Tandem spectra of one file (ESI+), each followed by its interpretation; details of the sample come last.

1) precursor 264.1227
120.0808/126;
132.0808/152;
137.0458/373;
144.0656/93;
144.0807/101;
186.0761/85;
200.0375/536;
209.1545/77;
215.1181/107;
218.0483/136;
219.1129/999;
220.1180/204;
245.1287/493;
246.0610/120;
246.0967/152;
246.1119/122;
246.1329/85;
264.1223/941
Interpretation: Reads as calcium adduct ion (CaC8H22N3O4+). Retention time: 0.6 min.

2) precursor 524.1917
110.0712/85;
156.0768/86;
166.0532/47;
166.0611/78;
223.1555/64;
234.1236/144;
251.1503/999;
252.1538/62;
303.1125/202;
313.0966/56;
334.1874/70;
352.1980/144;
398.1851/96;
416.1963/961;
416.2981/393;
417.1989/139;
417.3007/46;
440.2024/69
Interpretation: Low-mass fragments fit 156.0768 C6H10N3O2+, 110.0712 C5H8N3+. Retention time: 0.6 min.

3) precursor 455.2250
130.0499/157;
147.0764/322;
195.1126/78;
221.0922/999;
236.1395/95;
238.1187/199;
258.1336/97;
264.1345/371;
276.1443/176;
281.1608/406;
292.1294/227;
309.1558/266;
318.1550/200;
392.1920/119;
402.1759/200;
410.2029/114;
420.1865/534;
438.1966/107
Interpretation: Precursor loses CH3NO to 410.2029. Tentative formulas, best first: C19H31N6O7+ (96% of fragment height). Top candidate: [M+H]+ of C19H30N6O7. Under C19H31N6O7+: fragments: 420.1865 C19H26N5O6+, 410.2029 C18H28N5O6+, 402.1759 C19H24N5O5+, 392.1920 C18H26N5O5+, 318.1550 C14H24NO7+, 309.1558 C14H21N4O4+, 292.1294 C14H18N3O4+, 276.1443 C12H22NO6+, 264.1345 C13H18N3O3+, 258.1336 C12H20NO5+, 238.1187 C11H16N3O3+, 236.1395 C12H18N3O2+, 221.0922 C11H13N2O3+, 195.1126 C10H15N2O2+, 147.0764 C5H11N2O3+, 130.0499 C5H8NO3+. Retention time: 0.7 min.

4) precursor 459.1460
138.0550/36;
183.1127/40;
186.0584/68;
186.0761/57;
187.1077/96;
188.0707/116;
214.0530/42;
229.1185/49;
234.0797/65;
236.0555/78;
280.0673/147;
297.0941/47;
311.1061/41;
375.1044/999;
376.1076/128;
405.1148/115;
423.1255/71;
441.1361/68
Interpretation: Precursor loses 3 H2O to 405.1148. Tentative formulas, best first: C16H31N2O9S2+ (100% of fragment height). Retention time: 1.0 min.

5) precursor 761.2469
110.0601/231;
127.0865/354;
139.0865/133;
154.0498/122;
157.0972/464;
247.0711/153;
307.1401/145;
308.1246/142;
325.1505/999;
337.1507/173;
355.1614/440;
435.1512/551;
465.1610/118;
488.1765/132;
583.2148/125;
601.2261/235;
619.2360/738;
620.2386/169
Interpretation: Low-mass fragments fit 157.0972 C7H13N2O2+, 154.0498 C7H8NO3+, 139.0865 C7H11N2O+, 127.0865 C6H11N2O+, 110.0601 C6H8NO+. Retention time: 1.5 min.

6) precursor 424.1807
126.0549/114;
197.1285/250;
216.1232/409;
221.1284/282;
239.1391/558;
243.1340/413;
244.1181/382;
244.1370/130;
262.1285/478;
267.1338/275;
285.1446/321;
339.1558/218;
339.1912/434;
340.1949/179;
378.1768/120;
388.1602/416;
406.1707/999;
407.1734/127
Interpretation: Precursor loses H2O to 406.1707, 2 H2O to 388.1602, C6H10O5 to 262.1285, C6H12O6 to 244.1181. Low-mass fragments fit 126.0549 C6H8NO2+. Retention time: 1.6 min.

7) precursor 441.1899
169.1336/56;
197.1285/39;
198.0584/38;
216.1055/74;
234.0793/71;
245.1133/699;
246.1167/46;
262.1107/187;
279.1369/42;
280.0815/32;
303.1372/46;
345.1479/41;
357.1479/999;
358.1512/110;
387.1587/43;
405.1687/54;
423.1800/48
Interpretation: Tentative composition C17H33N2O9S+. Retention time: 1.8 min.
Fragment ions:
  169.1336 = C9H17N2O+
  216.1055 = C10H18NO2S+
  234.0793 = C9H16NO4S+
  245.1133 = C10H17N2O5+
  262.1107 = C11H20NO4S+
  279.1369 = C11H23N2O4S+
  303.1372 = C13H23N2O4S+
  345.1479 = C15H25N2O5S+ (C2H8O4 lost)
  357.1479 = C16H25N2O5S+ (CH8O4 lost)
  387.1587 = C17H27N2O6S+ (3 H2O lost)
  405.1687 = C17H29N2O7S+ (2 H2O lost)
  423.1800 = C17H31N2O8S+ (H2O lost)

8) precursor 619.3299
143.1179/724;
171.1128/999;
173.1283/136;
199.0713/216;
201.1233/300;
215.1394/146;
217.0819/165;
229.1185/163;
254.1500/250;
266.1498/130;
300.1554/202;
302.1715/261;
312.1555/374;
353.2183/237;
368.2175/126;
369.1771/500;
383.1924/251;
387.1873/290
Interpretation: Tentative composition C26H47N6O11+. Retention time: 2.0 min.
Fragment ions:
  143.1179 = C7H15N2O+
  171.1128 = C8H15N2O2+
  173.1283 = C8H17N2O2+
  199.0713 = C8H11N2O4+
  201.1233 = C9H17N2O3+
  215.1394 = C10H19N2O3+
  217.0819 = C8H13N2O5+
  229.1185 = C10H17N2O4+
  254.1500 = C12H20N3O3+
  266.1498 = C13H20N3O3+
  300.1554 = C13H22N3O5+
  302.1715 = C13H24N3O5+
  312.1555 = C14H22N3O5+
  368.2175 = C18H30N3O5+

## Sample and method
Sample origin: Tumebacillus sp. BK434
Acquired on: Q Exactive
Preparation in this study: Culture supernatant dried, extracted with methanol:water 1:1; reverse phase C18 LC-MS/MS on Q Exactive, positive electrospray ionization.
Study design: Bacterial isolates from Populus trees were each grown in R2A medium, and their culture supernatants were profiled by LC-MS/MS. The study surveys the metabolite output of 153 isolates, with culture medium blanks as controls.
Strain: Tumebacillus sp. BK434
Material: culture supernatant
Extract: methanol-water (1:1)
Medium: R2A
Method: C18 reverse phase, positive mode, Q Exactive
Study: Populus trees 153 microbial isolates
